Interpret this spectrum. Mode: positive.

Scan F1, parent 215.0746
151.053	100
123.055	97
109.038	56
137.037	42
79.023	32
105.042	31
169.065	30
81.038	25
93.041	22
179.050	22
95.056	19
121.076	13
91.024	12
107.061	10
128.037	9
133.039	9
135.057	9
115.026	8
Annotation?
Unassigned. tR 152 s.

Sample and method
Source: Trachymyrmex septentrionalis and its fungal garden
MS platform: impact HD
Material: fungus garden
Extract: dichloromethane:methanol 2:1
Latitude and longitude as deposited: 39.92 N, 74.52 W
Dataset: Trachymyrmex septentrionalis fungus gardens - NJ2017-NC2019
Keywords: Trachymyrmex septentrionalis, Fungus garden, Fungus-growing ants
